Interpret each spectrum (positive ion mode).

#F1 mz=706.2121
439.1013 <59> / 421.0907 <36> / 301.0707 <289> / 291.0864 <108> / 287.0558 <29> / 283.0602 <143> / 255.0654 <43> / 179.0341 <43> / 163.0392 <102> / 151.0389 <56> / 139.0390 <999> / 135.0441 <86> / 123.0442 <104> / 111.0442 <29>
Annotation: Tentative composition C36H36NO14+. CE 27.5.
Peak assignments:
- 123.0442 = C7H7O2+
- 135.0441 = C8H7O2+
- 139.0390 = C7H7O3+
- 151.0389 = C8H7O3+
- 163.0392 = C9H7O3+
- 179.0341 = C9H7O4+
- 255.0654 = C15H11O4+
- 283.0602 = C16H11O5+
- 291.0864 = C15H15O6+
- 301.0707 = C16H13O6+
- 439.1013 = C23H19O9+

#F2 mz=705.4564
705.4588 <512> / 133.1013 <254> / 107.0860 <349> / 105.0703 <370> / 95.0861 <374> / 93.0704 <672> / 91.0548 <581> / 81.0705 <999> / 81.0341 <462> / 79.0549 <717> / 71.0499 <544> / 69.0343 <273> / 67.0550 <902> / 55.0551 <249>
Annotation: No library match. No formula scored well. Fragments with one fitting formula: 133.1013 C10H13+, 107.0860 C8H11+, 105.0703 C8H9+, 95.0861 C7H11+, 93.0704 C7H9+, 91.0548 C7H7+. Often a marker: 91.0548 (benzyl or tropylium); isomers are possible. CE 27.5.

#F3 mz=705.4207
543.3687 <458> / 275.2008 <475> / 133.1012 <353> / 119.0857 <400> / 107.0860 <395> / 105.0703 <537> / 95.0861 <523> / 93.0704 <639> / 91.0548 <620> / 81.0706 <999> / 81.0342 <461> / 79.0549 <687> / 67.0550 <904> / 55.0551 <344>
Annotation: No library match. No formula scored well. Mass differences fit C6H10O5 to 543.3687. Fragments with one fitting formula: 133.1012 C10H13+, 119.0857 C9H11+, 107.0860 C8H11+, 105.0703 C8H9+, 95.0861 C7H11+, 93.0704 C7H9+. CE 27.5.

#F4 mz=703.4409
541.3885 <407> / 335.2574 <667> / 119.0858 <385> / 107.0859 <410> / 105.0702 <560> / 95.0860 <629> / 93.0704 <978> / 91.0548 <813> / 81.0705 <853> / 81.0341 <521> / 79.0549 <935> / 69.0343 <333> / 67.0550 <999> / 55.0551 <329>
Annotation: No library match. No formula scored well. Mass differences fit C6H10O5 to 541.3885. Fragments with one fitting formula: 119.0858 C9H11+, 107.0859 C8H11+, 105.0702 C8H9+, 95.0860 C7H11+, 93.0704 C7H9+. CE 27.5.

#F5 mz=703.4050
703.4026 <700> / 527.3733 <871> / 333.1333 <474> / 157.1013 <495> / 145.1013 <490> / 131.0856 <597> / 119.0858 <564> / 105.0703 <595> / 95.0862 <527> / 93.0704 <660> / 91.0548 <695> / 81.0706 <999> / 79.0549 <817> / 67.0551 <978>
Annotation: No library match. No formula scored well. Mass differences fit C6H8O6 to 527.3733. Fragments with one fitting formula: 157.1013 C12H13+, 145.1013 C11H13+, 131.0856 C10H11+, 119.0858 C9H11+, 105.0703 C8H9+, 93.0704 C7H9+, 91.0548 C7H7+. Often a marker: 91.0548 (benzyl or tropylium); isomers are possible. CE 27.5.

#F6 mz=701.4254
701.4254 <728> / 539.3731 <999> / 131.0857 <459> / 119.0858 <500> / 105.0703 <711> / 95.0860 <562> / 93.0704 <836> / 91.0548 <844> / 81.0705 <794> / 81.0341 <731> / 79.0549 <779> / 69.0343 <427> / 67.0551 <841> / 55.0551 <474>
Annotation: Tentative composition C40H61O10+. CE 27.5.
Peak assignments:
- 55.0551 = C4H7+
- 67.0551 = C5H7+
- 69.0343 = C4H5O+
- 79.0549 = C6H7+
- 81.0341 = C5H5O+
- 81.0705 = C6H9+
- 91.0548 = C7H7+
- 93.0704 = C7H9+
- 95.0860 = C7H11+
- 105.0703 = C8H9+
- 119.0858 = C9H11+
- 131.0857 = C10H11+
- 539.3731 = C34H51O5+
- 701.4254 = precursor

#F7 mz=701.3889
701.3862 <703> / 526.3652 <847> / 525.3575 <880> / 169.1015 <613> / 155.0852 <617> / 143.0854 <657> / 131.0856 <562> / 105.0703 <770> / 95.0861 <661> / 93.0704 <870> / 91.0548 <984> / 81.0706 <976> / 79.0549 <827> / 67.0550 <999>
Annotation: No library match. No formula scored well. Mass differences fit C6H8O6 to 525.3575. Fragments with one fitting formula: 169.1015 C13H13+, 155.0852 C12H11+, 143.0854 C11H11+, 131.0856 C10H11+, 105.0703 C8H9+, 93.0704 C7H9+, 91.0548 C7H7+. Often a marker: 91.0548 (benzyl or tropylium); isomers are possible. CE 27.5.

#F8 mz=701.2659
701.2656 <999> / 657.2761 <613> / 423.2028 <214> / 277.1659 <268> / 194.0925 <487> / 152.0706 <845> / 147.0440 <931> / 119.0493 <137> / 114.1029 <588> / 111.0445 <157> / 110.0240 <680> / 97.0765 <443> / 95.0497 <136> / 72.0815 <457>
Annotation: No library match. Ranked ion formulas (unconfirmed): C33H41N4O13+, score 0.26. Mass differences fit CO2 to 657.2761. Fragments with one fitting formula: 152.0706 C8H10NO2+, 114.1029 C5H12N3+, 111.0445 C6H7O2+, 110.0240 C5H4NO2+, 97.0765 C5H9N2+. CE 27.5.

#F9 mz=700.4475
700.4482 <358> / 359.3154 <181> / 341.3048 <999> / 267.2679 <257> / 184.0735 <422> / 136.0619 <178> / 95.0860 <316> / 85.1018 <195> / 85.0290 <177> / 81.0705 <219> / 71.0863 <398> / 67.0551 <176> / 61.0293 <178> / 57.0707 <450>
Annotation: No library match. No formula scored well. Fragments with one fitting formula: 136.0619 C5H6N5+, 95.0860 C7H11+. Often a marker: 136.0619 (protonated adenine); isomers are possible. CE 27.5.

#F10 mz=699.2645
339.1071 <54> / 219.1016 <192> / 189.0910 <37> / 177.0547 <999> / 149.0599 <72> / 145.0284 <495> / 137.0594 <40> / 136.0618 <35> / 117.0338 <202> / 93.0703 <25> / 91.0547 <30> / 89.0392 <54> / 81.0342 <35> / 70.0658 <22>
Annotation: [M+H]+ of C36H42O14; a weak lead is COc1cc(C=CC(=O)OCC2OC(Oc3ccc(CC4COC(c5ccc(O)c(OC)c5)C4CO)cc3OC)C(O)C(O)C2O)ccc1O or something close to it. CE 27.5.
Candidates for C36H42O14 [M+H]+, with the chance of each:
- COc1cc(C=CC(=O)OCC2OC(OCC3C(Cc4ccc(O)c(OC)c4)COC3c3ccc(O)c(OC)c3)C(O)C(O)C2O)ccc1O (0.10)
- COc1cc(C=CC(=O)OCC2OC(OCC3C(CO)Cc4cc(OC)c(O)cc4C3c3ccc(O)c(OC)c3)C(O)C(O)C2O)ccc1O (in silico) (0.07)
- COc1cc(C=CC(=O)OCC2OC(Oc3ccc(CC4COC(c5ccc(O)c(OC)c5)C4CO)cc3OC)C(O)C(O)C2O)ccc1O (0.05)
- something else (0.78)
Peak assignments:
- 89.0392 = C7H5+
- 117.0338 = C8H5O+
- 137.0594 = C8H9O2+
- 145.0284 = C9H5O2+
- 149.0599 = C9H9O2+
- 177.0547 = C10H9O3+
- 219.1016 = C13H15O3+
- 339.1071 = C16H19O8+

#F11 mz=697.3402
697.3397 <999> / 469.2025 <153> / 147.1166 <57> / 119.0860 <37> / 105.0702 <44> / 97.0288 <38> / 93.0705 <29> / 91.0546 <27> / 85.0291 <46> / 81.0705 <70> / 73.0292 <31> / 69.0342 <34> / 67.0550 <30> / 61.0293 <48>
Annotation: Tentative composition C33H54NaO14+. CE 27.5.
Peak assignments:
- 61.0293 = C2H5O2+
- 67.0550 = C5H7+
- 69.0342 = C4H5O+
- 73.0292 = C3H5O2+
- 81.0705 = C6H9+
- 85.0291 = C4H5O2+
- 91.0546 = C7H7+
- 93.0705 = C7H9+
- 97.0288 = C5H5O2+
- 105.0702 = C8H9+
- 119.0860 = C9H11+
- 147.1166 = C11H15+
- 697.3397 = precursor

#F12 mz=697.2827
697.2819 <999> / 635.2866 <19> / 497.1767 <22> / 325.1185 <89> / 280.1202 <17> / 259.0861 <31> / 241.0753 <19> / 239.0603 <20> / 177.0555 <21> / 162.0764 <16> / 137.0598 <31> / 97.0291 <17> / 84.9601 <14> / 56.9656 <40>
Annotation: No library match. No formula scored well. Fragments with one fitting formula: 162.0764 C6H12NO4+, 137.0598 C8H9O2+. CE 27.5.

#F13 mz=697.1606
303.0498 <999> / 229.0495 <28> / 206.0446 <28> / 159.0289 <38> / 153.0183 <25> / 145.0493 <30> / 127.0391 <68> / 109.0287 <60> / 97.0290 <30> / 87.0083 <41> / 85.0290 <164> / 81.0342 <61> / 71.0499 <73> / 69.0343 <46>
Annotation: [M+H]+ of C30H32O19; a weak lead is Quercetin 3-(6''-malonylneohesperidoside), CC1OC(OC2C(Oc3c(-c4ccc(O)c(O)c4)oc4cc(O)cc(O)c4c3=O)OC(COC(=O)CC(=O)O)C(O)C2O)C(O)C(O)C1O or something close to it. CE 27.5.
Candidates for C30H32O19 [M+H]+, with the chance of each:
- CC1OC(Oc2cc(O)c3c(=O)c(OC4OC(COC(=O)CC(=O)O)C(O)C(O)C4O)c(-c4ccc(O)c(O)c4)oc3c2)C(O)C(O)C1O (0.30)
- Quercetin 3-(6''-malonylneohesperidoside), CC1OC(OC2C(Oc3c(-c4ccc(O)c(O)c4)oc4cc(O)cc(O)c4c3=O)OC(COC(=O)CC(=O)O)C(O)C2O)C(O)C(O)C1O (0.24)
- something else (0.46)
Peak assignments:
- 69.0343 = C4H5O+
- 71.0499 = C4H7O+
- 81.0342 = C5H5O+
- 85.0290 = C4H5O2+
- 87.0083 = C3H3O3+
- 109.0287 = C6H5O2+
- 127.0391 = C6H7O3+
- 303.0498 = C15H11O7+

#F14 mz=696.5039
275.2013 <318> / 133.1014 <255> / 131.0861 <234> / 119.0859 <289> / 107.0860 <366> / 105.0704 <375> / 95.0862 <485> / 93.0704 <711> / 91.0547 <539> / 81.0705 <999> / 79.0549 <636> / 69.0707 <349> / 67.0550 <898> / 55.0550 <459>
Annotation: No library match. No formula scored well. Fragments with one fitting formula: 133.1014 C10H13+, 131.0861 C10H11+, 119.0859 C9H11+, 107.0860 C8H11+, 105.0704 C8H9+, 93.0704 C7H9+, 91.0547 C7H7+. Often a marker: 91.0547 (benzyl or tropylium); isomers are possible. CE 27.5.

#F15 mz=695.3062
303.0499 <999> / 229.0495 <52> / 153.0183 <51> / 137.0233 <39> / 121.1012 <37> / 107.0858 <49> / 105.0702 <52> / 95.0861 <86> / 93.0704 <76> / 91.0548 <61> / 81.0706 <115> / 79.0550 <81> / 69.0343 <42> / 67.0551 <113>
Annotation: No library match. Ranked ion formulas (unconfirmed): C38H47O12+, score 0.55. The first would be C38H46O12 as [M+H]+. Assuming C38H47O12+: assigned ions: 303.0499 C15H11O7+, 229.0495 C13H9O4+, 153.0183 C7H5O4+, 107.0858 C8H11+, 105.0702 C8H9+, 95.0861 C7H11+, 93.0704 C7H9+, 91.0548 C7H7+, 81.0706 C6H9+, 79.0550 C6H7+, 69.0343 C4H5O+, 67.0551 C5H7+. CE 27.5.

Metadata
Study organism: Albizia julibrissin
Acquired on: Q Exactive
Title: Reference metabolome of Albizia julibrissin, several tissues, redundant spectra removed
